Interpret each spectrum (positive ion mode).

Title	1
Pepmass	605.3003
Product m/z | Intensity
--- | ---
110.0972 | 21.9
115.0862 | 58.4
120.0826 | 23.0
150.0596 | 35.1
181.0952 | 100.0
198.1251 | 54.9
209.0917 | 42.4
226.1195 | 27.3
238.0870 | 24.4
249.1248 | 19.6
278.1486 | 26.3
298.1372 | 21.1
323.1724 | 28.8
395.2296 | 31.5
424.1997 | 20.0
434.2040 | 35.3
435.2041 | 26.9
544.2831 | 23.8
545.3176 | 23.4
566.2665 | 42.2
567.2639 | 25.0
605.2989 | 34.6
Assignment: Small ions: 115.0862 C5H11N2O+, 110.0972 C7H12N+. tR 3.7 min.

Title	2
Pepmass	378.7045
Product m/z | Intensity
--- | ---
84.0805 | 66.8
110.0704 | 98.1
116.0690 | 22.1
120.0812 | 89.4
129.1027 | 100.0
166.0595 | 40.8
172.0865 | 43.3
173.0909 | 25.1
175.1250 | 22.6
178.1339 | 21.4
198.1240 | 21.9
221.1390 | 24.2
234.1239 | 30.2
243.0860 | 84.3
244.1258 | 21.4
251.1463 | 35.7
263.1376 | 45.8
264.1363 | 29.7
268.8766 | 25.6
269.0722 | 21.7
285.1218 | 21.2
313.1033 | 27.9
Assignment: Small ions: 129.1027 C6H13N2O+, 120.0812 C8H10N+, 110.0704 C5H8N3+, 84.0805 C5H10N+. tR 2.9 min.

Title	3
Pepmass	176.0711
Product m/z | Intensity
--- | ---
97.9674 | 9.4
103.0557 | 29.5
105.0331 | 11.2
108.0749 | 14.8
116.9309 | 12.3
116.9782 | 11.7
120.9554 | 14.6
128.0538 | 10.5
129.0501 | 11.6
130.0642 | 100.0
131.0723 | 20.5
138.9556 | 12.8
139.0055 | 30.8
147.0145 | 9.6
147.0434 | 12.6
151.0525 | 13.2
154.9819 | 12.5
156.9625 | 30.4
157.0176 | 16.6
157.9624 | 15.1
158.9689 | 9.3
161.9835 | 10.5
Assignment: Ion C10H10NO2+, likely [M+H]+ of C10H9NO2; structure open. tR 3.7 min.

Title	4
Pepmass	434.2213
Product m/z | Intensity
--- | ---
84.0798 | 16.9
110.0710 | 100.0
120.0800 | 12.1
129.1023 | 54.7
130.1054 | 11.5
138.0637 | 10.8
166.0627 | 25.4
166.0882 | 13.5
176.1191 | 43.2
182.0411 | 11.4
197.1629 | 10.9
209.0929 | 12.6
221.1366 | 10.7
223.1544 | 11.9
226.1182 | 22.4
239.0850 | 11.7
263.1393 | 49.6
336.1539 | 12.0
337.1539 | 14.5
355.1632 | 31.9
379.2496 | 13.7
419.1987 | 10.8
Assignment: Small ions: 129.1023 C6H13N2O+, 120.0800 C8H10N+, 84.0798 C5H10N+. tR 3.2 min.

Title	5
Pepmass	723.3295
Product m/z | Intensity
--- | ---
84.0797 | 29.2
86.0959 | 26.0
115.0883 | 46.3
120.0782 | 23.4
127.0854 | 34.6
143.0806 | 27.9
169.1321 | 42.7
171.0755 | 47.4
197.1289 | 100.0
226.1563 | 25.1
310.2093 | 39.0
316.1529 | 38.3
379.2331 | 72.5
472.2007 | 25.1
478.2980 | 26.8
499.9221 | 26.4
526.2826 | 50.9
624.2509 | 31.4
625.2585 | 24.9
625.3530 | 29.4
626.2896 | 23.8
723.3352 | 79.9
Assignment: Mass differences fit H3PO4 to 625.3530. Small ions: 171.0755 C7H11N2O3+, 143.0806 C6H11N2O2+, 86.0959 C5H12N+, 84.0797 C5H10N+. tR 3.0 min.

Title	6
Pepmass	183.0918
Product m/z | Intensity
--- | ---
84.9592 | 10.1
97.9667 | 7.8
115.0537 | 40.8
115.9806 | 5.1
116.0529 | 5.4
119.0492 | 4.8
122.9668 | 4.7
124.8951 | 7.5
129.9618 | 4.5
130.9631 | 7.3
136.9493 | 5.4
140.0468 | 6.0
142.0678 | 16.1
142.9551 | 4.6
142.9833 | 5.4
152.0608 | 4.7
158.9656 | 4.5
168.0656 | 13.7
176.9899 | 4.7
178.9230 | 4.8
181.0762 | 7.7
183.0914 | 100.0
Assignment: Ion formula C12H11N2+; adduct and structure open. tR 3.1 min.

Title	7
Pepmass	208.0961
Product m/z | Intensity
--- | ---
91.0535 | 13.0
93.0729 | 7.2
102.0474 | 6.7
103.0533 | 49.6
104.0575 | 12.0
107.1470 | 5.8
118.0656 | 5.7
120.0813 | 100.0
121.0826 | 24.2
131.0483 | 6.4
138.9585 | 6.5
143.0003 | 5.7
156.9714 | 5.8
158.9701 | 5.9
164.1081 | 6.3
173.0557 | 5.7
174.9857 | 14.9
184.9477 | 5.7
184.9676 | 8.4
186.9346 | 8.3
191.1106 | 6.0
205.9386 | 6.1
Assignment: Ion C11H14NO3+, likely [M+H]+ of C11H13NO3; structure open. Class: Carboxylic acids and derivatives. Estimated probability 0.90. tR 3.2 min.
Chance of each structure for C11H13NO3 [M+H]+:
- 0.26 N-acetylphenylalanine, CC(=O)NC(Cc1ccccc1)C(=O)O
- 0.74 none of these

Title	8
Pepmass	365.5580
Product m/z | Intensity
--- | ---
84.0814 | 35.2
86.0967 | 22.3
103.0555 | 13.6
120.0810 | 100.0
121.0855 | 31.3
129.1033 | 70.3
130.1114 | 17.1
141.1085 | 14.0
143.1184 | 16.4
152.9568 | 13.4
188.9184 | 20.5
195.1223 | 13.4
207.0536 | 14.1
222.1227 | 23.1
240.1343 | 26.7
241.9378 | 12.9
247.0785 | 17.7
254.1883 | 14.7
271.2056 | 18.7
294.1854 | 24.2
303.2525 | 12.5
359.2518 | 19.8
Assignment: Small ions: 143.1184 C7H15N2O+, 120.0810 C8H10N+, 86.0967 C5H12N+, 84.0814 C5H10N+. tR 3.7 min.

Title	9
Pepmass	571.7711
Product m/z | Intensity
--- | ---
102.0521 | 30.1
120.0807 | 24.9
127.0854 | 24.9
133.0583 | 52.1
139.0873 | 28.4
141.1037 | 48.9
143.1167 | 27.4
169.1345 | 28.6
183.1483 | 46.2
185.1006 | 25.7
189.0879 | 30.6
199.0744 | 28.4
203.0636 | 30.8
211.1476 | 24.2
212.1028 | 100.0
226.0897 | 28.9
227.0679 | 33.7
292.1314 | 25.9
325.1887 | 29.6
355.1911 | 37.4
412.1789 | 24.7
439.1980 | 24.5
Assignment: Small ions: 139.0873 C7H11N2O+, 120.0807 C8H10N+. tR 3.2 min.

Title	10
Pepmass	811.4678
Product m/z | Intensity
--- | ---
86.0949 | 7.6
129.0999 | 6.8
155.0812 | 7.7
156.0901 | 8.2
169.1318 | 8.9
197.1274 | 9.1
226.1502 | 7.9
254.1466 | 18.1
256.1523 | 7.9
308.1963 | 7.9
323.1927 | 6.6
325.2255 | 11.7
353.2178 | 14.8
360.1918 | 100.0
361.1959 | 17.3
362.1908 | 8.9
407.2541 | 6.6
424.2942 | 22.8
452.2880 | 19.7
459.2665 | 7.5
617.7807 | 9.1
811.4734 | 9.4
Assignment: Best ion formula, uncertain: C41H63N8O9+. A better scan would help confirm this. Estimated probability 0.73. tR 4.0 min.

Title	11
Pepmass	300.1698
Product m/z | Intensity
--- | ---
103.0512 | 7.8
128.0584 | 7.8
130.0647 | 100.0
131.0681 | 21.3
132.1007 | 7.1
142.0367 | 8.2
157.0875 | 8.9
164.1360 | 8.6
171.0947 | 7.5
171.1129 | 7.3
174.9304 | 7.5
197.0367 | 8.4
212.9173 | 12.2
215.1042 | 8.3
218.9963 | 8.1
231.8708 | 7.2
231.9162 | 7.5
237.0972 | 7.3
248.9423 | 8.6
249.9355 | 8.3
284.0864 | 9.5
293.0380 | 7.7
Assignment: Best ion formula, uncertain: C17H22N3O2+. Estimated probability 0.59. tR 3.9 min.

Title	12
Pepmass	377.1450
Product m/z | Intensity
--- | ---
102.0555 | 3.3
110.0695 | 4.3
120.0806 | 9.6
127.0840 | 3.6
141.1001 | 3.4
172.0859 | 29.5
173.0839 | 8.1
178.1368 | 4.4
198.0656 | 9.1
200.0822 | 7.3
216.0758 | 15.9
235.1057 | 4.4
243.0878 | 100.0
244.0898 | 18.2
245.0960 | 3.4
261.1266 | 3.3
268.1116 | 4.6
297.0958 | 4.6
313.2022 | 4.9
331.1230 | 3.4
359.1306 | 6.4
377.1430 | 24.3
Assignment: [M+H]+ of C17H20N4O6, probably Riboflavin, Cc1cc2nc3c(=O)[nH]c(=O)nc-3n(CC(O)C(O)C(O)CO)c2cc1C. Class: Pteridines and derivatives. Estimated probability 0.90. tR 2.9 min.
Chance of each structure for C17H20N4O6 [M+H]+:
- 0.90 Riboflavin, Cc1cc2nc3c(=O)[nH]c(=O)nc-3n(CC(O)C(O)C(O)CO)c2cc1C
- 0.10 none of these

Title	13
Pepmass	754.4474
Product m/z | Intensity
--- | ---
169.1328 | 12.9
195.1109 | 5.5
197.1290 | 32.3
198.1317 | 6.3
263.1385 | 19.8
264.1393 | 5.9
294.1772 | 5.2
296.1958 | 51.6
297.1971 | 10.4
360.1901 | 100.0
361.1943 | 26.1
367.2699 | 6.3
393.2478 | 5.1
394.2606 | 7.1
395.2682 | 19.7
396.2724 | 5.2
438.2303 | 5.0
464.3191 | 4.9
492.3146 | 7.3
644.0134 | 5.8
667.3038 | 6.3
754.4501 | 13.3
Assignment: Ion C39H60N7O8+, likely [M+H]+ of C39H59N7O8; structure open. Class: Polypeptides. Estimated probability 0.85. tR 4.0 min.
Chance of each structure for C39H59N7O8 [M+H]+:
- 0.12 CC(C)C(N)C(=O)N1CCCC1C(=O)NC(C(=O)NC(C(=O)N1CCCC1C(=O)N1CCCC1C(=O)NC(Cc1ccccc1)C(=O)O)C(C)C)C(C)C (in silico)
- 0.88 none of these

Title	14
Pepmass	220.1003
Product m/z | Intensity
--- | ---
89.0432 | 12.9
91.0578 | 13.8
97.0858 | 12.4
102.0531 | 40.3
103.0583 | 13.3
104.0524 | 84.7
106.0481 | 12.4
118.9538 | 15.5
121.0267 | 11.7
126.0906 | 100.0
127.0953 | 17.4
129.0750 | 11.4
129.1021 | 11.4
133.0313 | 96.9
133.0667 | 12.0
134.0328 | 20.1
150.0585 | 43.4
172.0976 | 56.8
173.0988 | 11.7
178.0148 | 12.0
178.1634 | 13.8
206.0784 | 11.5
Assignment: [M+H]+ of C9H17NO3S, probably Met-C4:0, CCCC(=O)NC(CCSC)C(=O)O. Class: Carboxylic acids and derivatives. Estimated probability 0.79. tR 3.1 min.
Chance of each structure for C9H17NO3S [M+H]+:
- 0.79 Met-C4:0, CCCC(=O)NC(CCSC)C(=O)O
- 0.21 none of these

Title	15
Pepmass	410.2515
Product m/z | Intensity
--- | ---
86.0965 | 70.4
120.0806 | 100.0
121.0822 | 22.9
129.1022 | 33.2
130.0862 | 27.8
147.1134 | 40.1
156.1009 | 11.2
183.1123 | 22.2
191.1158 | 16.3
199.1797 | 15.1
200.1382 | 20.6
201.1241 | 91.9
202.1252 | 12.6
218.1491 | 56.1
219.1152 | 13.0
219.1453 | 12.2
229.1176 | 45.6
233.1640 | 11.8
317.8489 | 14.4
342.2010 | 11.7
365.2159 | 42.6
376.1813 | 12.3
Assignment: Small ions: 120.0806 C8H10N+, 86.0965 C5H12N+. tR 3.7 min.

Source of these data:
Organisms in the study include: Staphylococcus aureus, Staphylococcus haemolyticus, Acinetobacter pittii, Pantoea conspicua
MS platform: maXis
Extract: 50% methanol
Method: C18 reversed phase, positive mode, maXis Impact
Study: Metabolome vs Metagenome Project
Keywords: Bacteria, ISS
Accession: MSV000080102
